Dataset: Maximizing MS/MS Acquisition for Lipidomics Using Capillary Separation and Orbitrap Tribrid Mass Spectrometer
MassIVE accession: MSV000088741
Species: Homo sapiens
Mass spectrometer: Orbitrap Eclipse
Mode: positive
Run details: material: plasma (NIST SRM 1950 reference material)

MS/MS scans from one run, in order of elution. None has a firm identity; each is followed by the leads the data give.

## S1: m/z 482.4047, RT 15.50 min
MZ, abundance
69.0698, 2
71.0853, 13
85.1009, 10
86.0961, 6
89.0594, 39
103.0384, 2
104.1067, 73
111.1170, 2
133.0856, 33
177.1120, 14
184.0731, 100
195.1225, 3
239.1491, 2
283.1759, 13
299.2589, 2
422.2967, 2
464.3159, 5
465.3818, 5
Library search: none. Formula: undetermined. Low-mass fragments fit 133.0856 C6H13O3+, 104.1067 C5H14NO+, 89.0594 C4H9O2+, 86.0961 C5H12N+, 85.1009 C6H13+, 71.0853 C5H11+. Often a marker: 133.0856 (polyethylene glycol unit), 104.1067 (choline), 89.0594 (polyethylene glycol unit); isomers are possible.

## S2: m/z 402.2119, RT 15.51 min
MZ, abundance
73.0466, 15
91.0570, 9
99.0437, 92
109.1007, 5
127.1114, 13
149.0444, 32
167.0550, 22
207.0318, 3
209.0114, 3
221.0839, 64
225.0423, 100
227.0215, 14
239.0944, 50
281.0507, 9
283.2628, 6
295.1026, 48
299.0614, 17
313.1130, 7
Likely siloxane background ion.

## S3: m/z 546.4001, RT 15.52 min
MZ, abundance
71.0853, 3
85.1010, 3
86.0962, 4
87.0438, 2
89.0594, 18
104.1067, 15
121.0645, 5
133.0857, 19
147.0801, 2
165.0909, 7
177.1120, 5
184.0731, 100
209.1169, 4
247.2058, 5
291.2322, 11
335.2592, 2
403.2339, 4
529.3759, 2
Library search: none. Candidate ion formulas, none certain: C29H56NO8+ (80% of fragment height). Assuming C29H56NO8+: fragments: 247.2058 C17H27O+, 209.1169 C12H17O3+, 165.0909 C10H13O2+, 121.0645 C8H9O+.

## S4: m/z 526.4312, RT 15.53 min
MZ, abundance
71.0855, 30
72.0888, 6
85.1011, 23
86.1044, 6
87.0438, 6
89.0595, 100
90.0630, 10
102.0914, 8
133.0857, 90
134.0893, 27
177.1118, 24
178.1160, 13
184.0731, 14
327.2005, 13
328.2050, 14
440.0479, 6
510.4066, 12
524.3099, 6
C27H60NO8+; most likely C27H56O8 as [M+NH4]+. No structure assigned. Likely class: Organooxygen compounds.
Peaks: 71.0855 C5H11+ | 85.1011 C6H13+ | 87.0438 C4H7O2+ | 184.0731 C9H12O4+• | 327.2005 C14H31O8+
Possible structures for C27H56O8 [M+NH4]+ (probability): CCCCCCCCCCCCCOCCOCCOCCOCCOCCOCCOCCO: 18% | CCCCCCCCCCCC(C)OCCOCCOCCOCCOCCOCCOCCO (in silico): 6% | something else: 76%

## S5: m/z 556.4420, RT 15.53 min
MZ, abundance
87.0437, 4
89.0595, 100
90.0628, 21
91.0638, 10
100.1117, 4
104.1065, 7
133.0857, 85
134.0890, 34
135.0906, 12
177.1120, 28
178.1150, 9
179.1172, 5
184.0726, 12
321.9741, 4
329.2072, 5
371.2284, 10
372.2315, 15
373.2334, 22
[M+NH4]+ of C28H58O9; probably Octaethylene glycol monododecyl ether, CCCCCCCCCCCCOCCOCCOCCOCCOCCOCCOCCOCCO or a near isomer.
Peaks: 87.0437 C4H7O2+ | 89.0595 C4H9O2+ | 133.0857 C6H13O3+ | 177.1120 C8H17O4+ | 184.0726 C9H12O4+•
Possible structures for C28H58O9 [M+NH4]+ (probability): Octaethylene glycol monododecyl ether, CCCCCCCCCCCCOCCOCCOCCOCCOCCOCCOCCOCCO: 71% | something else: 29%

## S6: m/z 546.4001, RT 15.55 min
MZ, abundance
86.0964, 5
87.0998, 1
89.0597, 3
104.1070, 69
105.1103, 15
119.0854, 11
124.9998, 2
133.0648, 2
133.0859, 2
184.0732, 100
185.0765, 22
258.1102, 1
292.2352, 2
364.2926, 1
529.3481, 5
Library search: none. Formula: undetermined. Low-mass fragments fit 119.0854 C9H11+, 104.1070 C5H14NO+, 86.0964 C5H12N+. Often a marker: 104.1070 (choline); isomers are possible.

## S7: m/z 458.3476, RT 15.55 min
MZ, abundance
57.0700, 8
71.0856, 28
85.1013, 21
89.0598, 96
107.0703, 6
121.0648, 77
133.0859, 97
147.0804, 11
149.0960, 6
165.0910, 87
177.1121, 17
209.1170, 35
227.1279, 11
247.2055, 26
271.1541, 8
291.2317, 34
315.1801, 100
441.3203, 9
Tentatively CCCCCCCCCc1ccc(OCCOCCOCCOCCOCCO)cc1 or a related isomer (C25H44O6, [M+NH4]+).
Peaks: 57.0700 C4H9+ | 71.0856 C5H11+ | 85.1013 C6H13+ | 107.0703 C4H11O3+ | 121.0648 C8H9O+ | 147.0804 C10H11O+ | 149.0960 C10H13O+ | 165.0910 C10H13O2+ | 209.1170 C12H17O3+ | 227.1279 C12H19O4+ | 247.2055 C17H27O+ | 271.1541 C14H23O5+ | 315.1801 C16H27O6+ | 441.3203 C25H45O6+ (NH3 lost)
Possible structures for C25H44O6 [M+NH4]+ (probability): CCCCCCC(C)(C)c1ccc(OCCOCCOCCOCCOCCO)cc1: 28% | CCCCCCCCCc1ccc(OCCOCCOCCOCCOCCO)cc1: 14% | something else: 58%

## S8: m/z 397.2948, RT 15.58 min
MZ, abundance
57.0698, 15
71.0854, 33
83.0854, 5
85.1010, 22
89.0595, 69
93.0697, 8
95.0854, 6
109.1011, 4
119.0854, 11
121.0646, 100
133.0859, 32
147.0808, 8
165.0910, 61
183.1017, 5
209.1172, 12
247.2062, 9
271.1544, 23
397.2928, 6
Tentatively nonoxynol 4, CCCCCCCCCc1ccc(OCCOCCOCCOCCO)cc1 or a related isomer (C23H40O5, [M+H]+).
Peaks: 57.0698 C4H9+ | 71.0854 C5H11+ | 83.0854 C6H11+ | 85.1010 C6H13+ | 93.0697 C7H9+ | 95.0854 C7H11+ | 109.1011 C8H13+ | 119.0854 C9H11+ | 121.0646 C8H9O+ | 147.0808 C10H11O+ | 165.0910 C10H13O2+ | 183.1017 C10H15O3+ | 209.1172 C12H17O3+ | 397.2928 C23H41O5+ precursor
Possible structures for C23H40O5 [M+H]+ (probability): CCCCCCC(C)(C)c1ccc(OCCOCCOCCOCCO)cc1: 17% | nonoxynol 4, CCCCCCCCCc1ccc(OCCOCCOCCOCCO)cc1: 15% | something else: 68%

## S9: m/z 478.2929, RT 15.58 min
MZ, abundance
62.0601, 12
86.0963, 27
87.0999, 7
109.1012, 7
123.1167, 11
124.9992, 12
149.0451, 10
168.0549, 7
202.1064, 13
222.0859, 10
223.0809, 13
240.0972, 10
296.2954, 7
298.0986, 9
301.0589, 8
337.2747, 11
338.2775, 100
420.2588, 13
Best ion formula, uncertain: C23H45NO7P+.

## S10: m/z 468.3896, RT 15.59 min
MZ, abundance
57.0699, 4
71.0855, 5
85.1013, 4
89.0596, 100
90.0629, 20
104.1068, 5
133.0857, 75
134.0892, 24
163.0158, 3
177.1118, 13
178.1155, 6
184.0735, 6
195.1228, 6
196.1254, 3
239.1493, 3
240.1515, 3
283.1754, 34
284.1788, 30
C24H54NO7+; most likely C24H50O7 as [M+NH4]+. No structure assigned.
Peaks: 71.0855 C5H11+ | 85.1013 C6H13+ | 195.1228 C8H19O5+ | 283.1754 C12H27O7+
Possible structures for C24H50O7 [M+NH4]+ (probability): Hexaethylene glycol monododecyl ether, CCCCCCCCCCCCOCCOCCOCCOCCOCCOCCO: 16% | CCCCCCCCCCC(C)OCCOCCOCCOCCOCCOCCO (in silico): 6% | CCCCCCCC(CCCC)OCCOCCOCCOCCOCCOCCO: 6% | CCCCCCCCCC(CC)OCCOCCOCCOCCOCCOCCO (in silico): 3% | something else: 69%

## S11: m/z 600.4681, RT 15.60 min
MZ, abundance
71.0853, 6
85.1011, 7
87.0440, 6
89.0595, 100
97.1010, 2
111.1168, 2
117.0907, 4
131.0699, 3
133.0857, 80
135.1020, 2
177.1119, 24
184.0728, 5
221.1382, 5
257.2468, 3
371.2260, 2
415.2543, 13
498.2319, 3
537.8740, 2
Tentatively Polidocanol, CCCCCCCCCCCCOCCOCCOCCOCCOCCOCCOCCOCCOCCO or a related isomer (C30H62O10, [M+NH4]+).
Peaks: 71.0853 C5H11+ | 85.1011 C6H13+ | 87.0440 C4H7O2+ | 89.0595 C4H9O2+ | 133.0857 C6H13O3+ | 177.1119 C8H17O4+ | 221.1382 C10H21O5+
Possible structures for C30H62O10 [M+NH4]+ (probability): Polidocanol, CCCCCCCCCCCCOCCOCCOCCOCCOCCOCCOCCOCCOCCO: 64% | something else: 36%

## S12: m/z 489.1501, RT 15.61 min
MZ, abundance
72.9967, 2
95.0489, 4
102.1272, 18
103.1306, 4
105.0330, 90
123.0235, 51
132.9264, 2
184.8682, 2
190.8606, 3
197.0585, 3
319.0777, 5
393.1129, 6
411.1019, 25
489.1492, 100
Best ion formula, uncertain: C32H22FO4+.
Peaks: 105.0330 C7H5O+ | 411.1019 C26H16FO4+ (C6H6 lost) | 489.1492 C32H22FO4+ precursor

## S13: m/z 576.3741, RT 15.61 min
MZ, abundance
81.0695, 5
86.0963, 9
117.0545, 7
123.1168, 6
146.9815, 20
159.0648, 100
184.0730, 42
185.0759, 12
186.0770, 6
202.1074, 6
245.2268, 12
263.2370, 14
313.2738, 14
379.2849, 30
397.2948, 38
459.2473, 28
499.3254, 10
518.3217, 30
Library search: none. Formula: undetermined. Low-mass fragments fit 159.0648 C7H11O4+, 123.1168 C9H15+, 117.0545 C5H9O3+, 86.0963 C5H12N+, 81.0695 C6H9+.

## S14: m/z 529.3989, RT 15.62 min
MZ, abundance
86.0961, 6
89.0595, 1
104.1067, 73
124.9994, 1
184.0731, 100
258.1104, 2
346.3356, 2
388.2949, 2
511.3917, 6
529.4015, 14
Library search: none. Candidate ion formulas, none certain: C32H53N2O4+ (80% of fragment height); C25H58N2O7P+ (83% of fragment height). Assuming C32H53N2O4+: main product ions: 104.1067 C5H14NO+, 86.0961 C5H12N+.

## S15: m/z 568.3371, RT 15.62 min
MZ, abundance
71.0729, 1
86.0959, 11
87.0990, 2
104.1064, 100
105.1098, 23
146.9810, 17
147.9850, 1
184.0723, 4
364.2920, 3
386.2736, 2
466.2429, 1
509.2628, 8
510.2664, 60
A weak lead: LPC 20:3, C28H52NO7P, [M+Na]+.
Peaks: 86.0959 C5H12N+ | 104.1064 C5H14NO+ | 146.9810 C2H5NaO4P+ | 509.2628 C25H43NaO7P+ (C3H9N lost)

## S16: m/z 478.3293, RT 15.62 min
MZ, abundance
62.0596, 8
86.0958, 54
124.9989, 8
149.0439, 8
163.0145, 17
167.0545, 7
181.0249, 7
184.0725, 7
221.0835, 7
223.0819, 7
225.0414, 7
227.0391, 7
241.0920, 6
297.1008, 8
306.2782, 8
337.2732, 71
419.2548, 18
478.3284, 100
A weak lead: LPC 16:0, C24H50NO7P, [M+H-H2O]+. This ion alone may not settle the call.
Peaks: 62.0596 C2H8NO+ | 86.0958 C5H12N+ | 124.9989 C2H6O4P+ | 163.0145 C5H8O4P+ | 181.0249 C5H10O5P+ | 184.0725 C5H15NO4P+ | 306.2782 C20H36NO+ | 337.2732 C21H37O3+ | 419.2548 C21H40O6P+ (C3H9N lost) | 478.3284 C24H49NO6P+ precursor

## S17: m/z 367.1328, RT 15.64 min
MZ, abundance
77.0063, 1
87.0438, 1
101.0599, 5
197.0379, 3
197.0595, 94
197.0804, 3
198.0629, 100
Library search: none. Candidate ion formulas, none certain: C17H23N2O5S+ (96% of fragment height).

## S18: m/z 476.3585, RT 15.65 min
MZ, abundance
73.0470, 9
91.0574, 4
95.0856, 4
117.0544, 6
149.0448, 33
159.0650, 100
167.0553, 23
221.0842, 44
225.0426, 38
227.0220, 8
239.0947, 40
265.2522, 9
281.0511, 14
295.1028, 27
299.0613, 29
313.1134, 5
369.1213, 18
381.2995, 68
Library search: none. Formula: undetermined. Low-mass fragments fit 159.0650 C7H11O4+, 117.0544 C5H9O3+.

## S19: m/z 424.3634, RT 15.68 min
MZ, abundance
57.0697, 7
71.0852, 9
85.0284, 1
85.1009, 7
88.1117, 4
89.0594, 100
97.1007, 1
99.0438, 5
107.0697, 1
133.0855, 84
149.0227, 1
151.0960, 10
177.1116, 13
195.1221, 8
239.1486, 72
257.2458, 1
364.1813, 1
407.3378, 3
[M+NH4]+ of C22H46O6; probably Laureth-5, CCCCCCCCCCCCOCCOCCOCCOCCOCCO or a near isomer.
Peaks: 57.0697 C4H9+ | 71.0852 C5H11+ | 85.1009 C6H13+ | 99.0438 C5H7O2+ | 151.0960 C6H15O4+ | 195.1221 C8H19O5+ | 239.1486 C10H23O6+
Possible structures for C22H46O6 [M+NH4]+ (probability): Laureth-5, CCCCCCCCCCCCOCCOCCOCCOCCOCCO: 48% | CCCCCCCCCCC(C)OCCOCCOCCOCCOCCO: 17% | CCCCCCCCCC(CC)OCCOCCOCCOCCOCCO: 9% | CCCCCCCC(CCCC)OCCOCCOCCOCCOCCO: 4% | something else: 22%

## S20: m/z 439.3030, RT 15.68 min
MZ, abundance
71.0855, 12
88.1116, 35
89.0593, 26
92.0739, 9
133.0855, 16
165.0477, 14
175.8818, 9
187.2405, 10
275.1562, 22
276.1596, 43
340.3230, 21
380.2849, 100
The ion is C23H44NaO6+. This scan alone may not settle the call. Some main peaks are unassigned, so the spectrum may be mixed.

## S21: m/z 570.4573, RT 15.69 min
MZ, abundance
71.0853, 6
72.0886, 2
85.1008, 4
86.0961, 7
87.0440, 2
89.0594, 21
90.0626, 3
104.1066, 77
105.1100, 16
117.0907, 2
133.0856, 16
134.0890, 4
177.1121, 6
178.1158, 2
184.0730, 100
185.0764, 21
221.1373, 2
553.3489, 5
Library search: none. Formula: undetermined. Low-mass fragments fit 133.0856 C6H13O3+, 104.1066 C5H14NO+, 89.0594 C4H9O2+, 86.0961 C5H12N+, 71.0853 C5H11+. Often a marker: 133.0856 (polyethylene glycol unit), 104.1066 (choline), 89.0594 (polyethylene glycol unit); isomers are possible.

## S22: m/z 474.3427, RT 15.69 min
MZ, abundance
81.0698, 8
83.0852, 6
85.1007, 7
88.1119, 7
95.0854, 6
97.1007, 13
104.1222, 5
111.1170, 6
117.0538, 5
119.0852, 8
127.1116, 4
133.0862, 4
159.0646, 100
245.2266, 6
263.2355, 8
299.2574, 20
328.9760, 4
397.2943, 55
Best ion formula, uncertain: C25H48NO7+.
Peaks: 81.0698 C6H9+ | 83.0852 C6H11+ | 85.1007 C6H13+ | 95.0854 C7H11+ | 97.1007 C7H13+ | 111.1170 C8H15+ | 117.0538 C5H9O3+ | 119.0852 C9H11+ | 127.1116 C8H15O+ | 159.0646 C7H11O4+ | 245.2266 C18H29+ | 263.2355 C18H31O+ | 299.2574 C18H35O3+ | 397.2943 C23H41O5+ (C2H7NO2 lost)

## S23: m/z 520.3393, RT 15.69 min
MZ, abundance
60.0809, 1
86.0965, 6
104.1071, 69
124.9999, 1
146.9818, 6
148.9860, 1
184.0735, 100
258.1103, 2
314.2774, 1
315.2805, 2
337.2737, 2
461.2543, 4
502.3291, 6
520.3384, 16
C26H51NO7P+; most likely C26H50NO7P as [M+H]+. No structure assigned.
Peaks: 86.0965 C5H12N+ | 104.1071 C5H14NO+ | 184.0735 C5H15NO4P+ | 502.3291 C26H49NO6P+ (H2O lost) | 520.3384 C26H51NO7P+ precursor

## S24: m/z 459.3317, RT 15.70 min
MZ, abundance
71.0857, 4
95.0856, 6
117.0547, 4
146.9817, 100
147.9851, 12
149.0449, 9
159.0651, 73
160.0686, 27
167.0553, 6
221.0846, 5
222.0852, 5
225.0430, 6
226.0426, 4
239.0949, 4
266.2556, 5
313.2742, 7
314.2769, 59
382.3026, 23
The ion is C25H47O7+. This ion alone may not settle the call. Some main peaks are unassigned, so the spectrum may be mixed.

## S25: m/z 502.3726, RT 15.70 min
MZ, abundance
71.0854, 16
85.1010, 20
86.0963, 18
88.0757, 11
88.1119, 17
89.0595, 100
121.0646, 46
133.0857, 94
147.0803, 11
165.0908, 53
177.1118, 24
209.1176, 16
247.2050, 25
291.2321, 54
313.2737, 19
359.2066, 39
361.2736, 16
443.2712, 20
Tentatively CCCCCCCCCc1ccc(OCCOCCOCCOCCOCCOCCO)cc1 or a related isomer (C27H48O7, [M+NH4]+). Likely class: Benzene and substituted derivatives.
Peaks: 71.0854 C5H11+ | 85.1010 C6H13+ | 121.0646 C8H9O+ | 147.0803 C10H11O+ | 165.0908 C10H13O2+ | 209.1176 C12H17O3+ | 247.2050 C17H27O+ | 313.2737 C19H37O3+ | 359.2066 C18H31O7+
Possible structures for C27H48O7 [M+NH4]+ (probability): CCCCCCC(C)(C)c1ccc(OCCOCCOCCOCCOCCOCCO)cc1: 21% | CCCCCCCCCc1ccc(OCCOCCOCCOCCOCCOCCO)cc1: 14% | something else: 65%
